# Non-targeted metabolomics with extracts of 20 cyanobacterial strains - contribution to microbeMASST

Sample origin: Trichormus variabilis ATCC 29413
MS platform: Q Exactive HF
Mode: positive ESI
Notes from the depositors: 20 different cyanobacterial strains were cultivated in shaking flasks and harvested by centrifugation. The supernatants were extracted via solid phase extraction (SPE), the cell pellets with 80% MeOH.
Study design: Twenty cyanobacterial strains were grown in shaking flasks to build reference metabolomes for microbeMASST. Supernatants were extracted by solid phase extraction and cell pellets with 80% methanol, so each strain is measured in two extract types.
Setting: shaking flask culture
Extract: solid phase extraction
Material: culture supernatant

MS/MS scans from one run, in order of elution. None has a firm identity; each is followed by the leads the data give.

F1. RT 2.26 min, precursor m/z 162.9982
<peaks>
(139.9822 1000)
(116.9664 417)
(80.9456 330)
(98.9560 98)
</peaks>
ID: Likely inorganic or metal-containing ion.

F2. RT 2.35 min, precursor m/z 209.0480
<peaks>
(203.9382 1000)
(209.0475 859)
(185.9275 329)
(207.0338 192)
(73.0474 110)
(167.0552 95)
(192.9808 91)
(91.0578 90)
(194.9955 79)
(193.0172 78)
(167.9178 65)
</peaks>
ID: Likely inorganic or metal-containing ion.

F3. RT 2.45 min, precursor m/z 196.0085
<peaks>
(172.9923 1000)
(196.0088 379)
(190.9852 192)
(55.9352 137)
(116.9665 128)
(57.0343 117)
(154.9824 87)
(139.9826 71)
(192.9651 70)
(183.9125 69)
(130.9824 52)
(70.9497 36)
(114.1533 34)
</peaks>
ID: Likely inorganic or metal-containing ion.

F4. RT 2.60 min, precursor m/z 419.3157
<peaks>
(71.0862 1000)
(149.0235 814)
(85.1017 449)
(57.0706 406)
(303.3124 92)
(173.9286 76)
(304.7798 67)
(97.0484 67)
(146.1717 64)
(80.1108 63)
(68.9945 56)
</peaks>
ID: Tentative formulas, best first: C26H43O4+, score 0.88. Top candidate: [M+H]+ of C26H42O4. Assuming C26H43O4+: assigned ions: 149.0235 C8H5O3+, 85.1017 C6H13+, 71.0862 C5H11+, 57.0706 C4H9+.

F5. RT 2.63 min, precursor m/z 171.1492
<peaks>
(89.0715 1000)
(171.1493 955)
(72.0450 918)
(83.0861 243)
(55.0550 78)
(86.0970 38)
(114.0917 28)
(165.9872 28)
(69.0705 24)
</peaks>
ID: C9H19N2O+; most likely C9H18N2O as [M+H]+. No structure assigned.
Fragment ions: 171.1493 = precursor; 89.0715 = C3H9N2O+; 83.0861 = C6H11+; 72.0450 = C3H6NO+; 55.0550 = C4H7+
Structure candidates for C9H18N2O [M+H]+, most likely first: 3-Cyclohexyl-1,1-dimethylurea, CN(C)C(=O)NC1CCCCC1 0.28; not listed 0.72

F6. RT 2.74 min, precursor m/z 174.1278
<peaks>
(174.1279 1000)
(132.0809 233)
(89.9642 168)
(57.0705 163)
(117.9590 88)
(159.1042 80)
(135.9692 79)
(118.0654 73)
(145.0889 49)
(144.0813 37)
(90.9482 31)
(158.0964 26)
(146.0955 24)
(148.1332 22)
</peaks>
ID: [M+H]+ of C12H15N; best candidate, uncertain: 2,2,4-Trimethyl-1,2-dihydroquinoline, CC1=CC(C)(C)Nc2ccccc21.
Fragment ions: 174.1279 = precursor; 159.1042 = C11H13N+•; 158.0964 = C11H12N+; 145.0889 = C10H11N+•; 144.0813 = C10H10N+; 132.0809 = C9H10N+; 118.0654 = C8H8N+; 57.0705 = C4H9+
Structure candidates for C12H15N [M+H]+, most likely first: 2,2,4-Trimethyl-1,2-dihydroquinoline, CC1=CC(C)(C)Nc2ccccc21 0.60; 3-tert-butyl-1H-indole, CC(C)(C)c1c[nH]c2ccccc12 0.06; 2-tert-butyl-3H-indole, CC(C)(C)C1=Nc2ccccc2C1 0.04; not listed 0.30

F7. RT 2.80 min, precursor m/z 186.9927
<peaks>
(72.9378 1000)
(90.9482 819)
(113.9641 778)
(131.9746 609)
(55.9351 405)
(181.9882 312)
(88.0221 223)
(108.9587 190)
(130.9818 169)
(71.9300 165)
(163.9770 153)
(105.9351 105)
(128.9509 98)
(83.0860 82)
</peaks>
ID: Likely inorganic or metal-containing ion.

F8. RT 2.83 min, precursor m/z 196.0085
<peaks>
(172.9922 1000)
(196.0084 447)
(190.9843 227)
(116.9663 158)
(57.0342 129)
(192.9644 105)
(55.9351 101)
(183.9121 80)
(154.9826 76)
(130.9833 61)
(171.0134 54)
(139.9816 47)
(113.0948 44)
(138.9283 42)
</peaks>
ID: Likely inorganic or metal-containing ion.

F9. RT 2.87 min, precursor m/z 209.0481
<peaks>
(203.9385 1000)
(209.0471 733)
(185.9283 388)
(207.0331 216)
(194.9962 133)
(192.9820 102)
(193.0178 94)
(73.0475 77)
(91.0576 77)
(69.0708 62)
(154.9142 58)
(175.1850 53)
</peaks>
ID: Likely inorganic or metal-containing ion. This scan alone may not settle the call.

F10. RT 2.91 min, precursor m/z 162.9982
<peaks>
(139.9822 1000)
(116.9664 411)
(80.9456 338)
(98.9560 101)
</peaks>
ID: Likely inorganic or metal-containing ion.

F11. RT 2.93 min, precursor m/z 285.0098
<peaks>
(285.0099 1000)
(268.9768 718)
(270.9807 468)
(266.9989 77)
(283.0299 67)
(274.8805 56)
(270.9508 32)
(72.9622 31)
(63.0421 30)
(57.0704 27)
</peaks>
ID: Likely inorganic or metal-containing ion.

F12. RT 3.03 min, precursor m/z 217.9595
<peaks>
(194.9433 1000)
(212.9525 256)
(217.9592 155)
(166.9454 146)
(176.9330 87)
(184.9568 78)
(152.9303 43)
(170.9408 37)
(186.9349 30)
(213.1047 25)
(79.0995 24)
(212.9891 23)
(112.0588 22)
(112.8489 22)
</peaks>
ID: Likely inorganic or metal-containing ion.

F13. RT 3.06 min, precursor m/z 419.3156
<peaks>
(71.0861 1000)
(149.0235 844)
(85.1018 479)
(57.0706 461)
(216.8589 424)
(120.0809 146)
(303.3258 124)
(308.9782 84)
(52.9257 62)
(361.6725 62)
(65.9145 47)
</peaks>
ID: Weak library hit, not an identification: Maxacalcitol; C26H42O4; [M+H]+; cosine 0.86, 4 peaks. Tentative formulas, best first: C26H43O4+, score 0.79. Top candidate: [M+H]+ of C26H42O4. Assuming C26H43O4+: assigned ions: 149.0235 C8H5O3+, 85.1018 C6H13+, 71.0861 C5H11+, 57.0706 C4H9+.

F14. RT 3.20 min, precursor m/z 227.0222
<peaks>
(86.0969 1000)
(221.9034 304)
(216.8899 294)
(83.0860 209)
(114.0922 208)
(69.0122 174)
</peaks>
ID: Likely inorganic or metal-containing ion. This scan alone may not settle the call.

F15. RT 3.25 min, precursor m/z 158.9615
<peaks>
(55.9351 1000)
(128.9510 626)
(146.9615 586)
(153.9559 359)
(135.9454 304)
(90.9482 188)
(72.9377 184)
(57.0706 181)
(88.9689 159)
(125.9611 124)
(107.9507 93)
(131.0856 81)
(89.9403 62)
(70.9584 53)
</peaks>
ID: Likely inorganic or metal-containing ion.

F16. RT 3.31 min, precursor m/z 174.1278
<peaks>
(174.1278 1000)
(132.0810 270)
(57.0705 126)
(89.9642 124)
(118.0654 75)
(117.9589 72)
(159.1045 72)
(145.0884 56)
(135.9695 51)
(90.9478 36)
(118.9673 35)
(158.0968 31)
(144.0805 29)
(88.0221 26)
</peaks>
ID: [M+H]+ of C12H15N; best candidate, uncertain: 2,2,4-Trimethyl-1,2-dihydroquinoline, CC1=CC(C)(C)Nc2ccccc21.
Fragment ions: 174.1278 = precursor; 159.1045 = C11H13N+•; 158.0968 = C11H12N+; 145.0884 = C10H11N+•; 144.0805 = C10H10N+; 132.0810 = C9H10N+; 118.0654 = C8H8N+; 57.0705 = C4H9+
Structure candidates for C12H15N [M+H]+, most likely first: 2,2,4-Trimethyl-1,2-dihydroquinoline, CC1=CC(C)(C)Nc2ccccc21 0.60; 3-tert-butyl-1H-indole, CC(C)(C)c1c[nH]c2ccccc12 0.06; 2-tert-butyl-3H-indole, CC(C)(C)C1=Nc2ccccc2C1 0.04; not listed 0.30

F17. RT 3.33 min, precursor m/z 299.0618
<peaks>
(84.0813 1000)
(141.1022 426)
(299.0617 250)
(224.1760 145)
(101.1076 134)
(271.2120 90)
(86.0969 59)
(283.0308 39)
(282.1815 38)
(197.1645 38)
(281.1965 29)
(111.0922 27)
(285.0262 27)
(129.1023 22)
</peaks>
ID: Tentative formulas, best first: C13H16ClN2O2S+, score 0.73. Top candidate: [M+H]+ of C13H15ClN2O2S. Assuming C13H16ClN2O2S+: fragment formulas: 141.1022 C7H13N2O+, 101.1076 C5H13N2+, 86.0969 C5H12N+, 84.0813 C5H10N+.

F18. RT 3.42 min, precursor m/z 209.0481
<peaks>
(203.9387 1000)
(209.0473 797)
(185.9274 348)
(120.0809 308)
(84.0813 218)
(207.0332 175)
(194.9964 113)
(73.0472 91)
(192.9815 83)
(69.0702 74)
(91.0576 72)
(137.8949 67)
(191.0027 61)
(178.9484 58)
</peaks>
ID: Likely inorganic or metal-containing ion.

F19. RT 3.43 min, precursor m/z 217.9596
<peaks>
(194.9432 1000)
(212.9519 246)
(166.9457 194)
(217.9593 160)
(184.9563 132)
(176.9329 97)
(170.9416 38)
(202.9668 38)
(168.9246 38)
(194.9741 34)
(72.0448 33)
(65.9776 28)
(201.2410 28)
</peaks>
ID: Likely inorganic or metal-containing ion.

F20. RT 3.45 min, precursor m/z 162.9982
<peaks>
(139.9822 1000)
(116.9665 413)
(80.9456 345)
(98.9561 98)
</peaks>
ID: Likely inorganic or metal-containing ion.

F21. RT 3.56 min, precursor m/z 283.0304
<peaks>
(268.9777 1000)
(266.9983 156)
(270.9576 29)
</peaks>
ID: Likely inorganic or metal-containing ion.

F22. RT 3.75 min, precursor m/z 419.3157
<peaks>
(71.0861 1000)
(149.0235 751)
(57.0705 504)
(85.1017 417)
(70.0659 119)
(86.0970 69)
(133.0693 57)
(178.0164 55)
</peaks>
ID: Fragments with one fitting formula: 86.0970 C5H12N+, 85.1017 C6H13+, 71.0861 C5H11+.

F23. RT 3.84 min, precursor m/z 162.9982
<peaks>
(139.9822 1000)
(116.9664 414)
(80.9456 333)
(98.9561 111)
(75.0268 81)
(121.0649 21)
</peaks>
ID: Likely inorganic or metal-containing ion.

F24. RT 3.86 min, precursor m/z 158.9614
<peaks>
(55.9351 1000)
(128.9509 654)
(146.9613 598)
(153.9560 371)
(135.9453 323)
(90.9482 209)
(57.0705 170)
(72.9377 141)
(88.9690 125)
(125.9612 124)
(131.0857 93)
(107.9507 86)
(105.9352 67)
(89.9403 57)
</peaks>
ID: Likely inorganic or metal-containing ion.

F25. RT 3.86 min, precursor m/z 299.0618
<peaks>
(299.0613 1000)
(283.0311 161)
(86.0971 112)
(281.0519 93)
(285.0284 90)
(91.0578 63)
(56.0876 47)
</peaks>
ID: Likely metal adduct ion.

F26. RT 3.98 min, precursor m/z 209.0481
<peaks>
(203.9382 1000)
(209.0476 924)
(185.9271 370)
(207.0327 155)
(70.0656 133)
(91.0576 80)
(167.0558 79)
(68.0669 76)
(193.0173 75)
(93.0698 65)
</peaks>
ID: Likely inorganic or metal-containing ion.

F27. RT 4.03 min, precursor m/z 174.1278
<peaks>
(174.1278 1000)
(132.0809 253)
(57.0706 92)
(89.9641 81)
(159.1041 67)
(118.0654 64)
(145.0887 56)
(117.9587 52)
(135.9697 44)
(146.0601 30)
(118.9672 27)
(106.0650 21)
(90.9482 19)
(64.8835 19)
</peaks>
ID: [M+H]+ of C12H15N; best candidate, uncertain: 2,2,4-Trimethyl-1,2-dihydroquinoline, CC1=CC(C)(C)Nc2ccccc21.
Fragment ions: 174.1278 = precursor; 159.1041 = C11H13N+•; 145.0887 = C10H11N+•; 132.0809 = C9H10N+; 118.0654 = C8H8N+; 106.0650 = C7H8N+; 57.0706 = C4H9+
Structure candidates for C12H15N [M+H]+, most likely first: 2,2,4-Trimethyl-1,2-dihydroquinoline, CC1=CC(C)(C)Nc2ccccc21 0.59; 3-tert-butyl-1H-indole, CC(C)(C)c1c[nH]c2ccccc12 0.06; 2-tert-butyl-3H-indole, CC(C)(C)C1=Nc2ccccc2C1 0.04; not listed 0.31

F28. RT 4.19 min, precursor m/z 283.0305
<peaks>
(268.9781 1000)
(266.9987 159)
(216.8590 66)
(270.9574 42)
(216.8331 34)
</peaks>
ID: Likely inorganic or metal-containing ion.

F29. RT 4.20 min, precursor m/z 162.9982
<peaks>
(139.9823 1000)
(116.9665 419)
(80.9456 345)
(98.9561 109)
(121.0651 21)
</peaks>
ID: Likely inorganic or metal-containing ion.
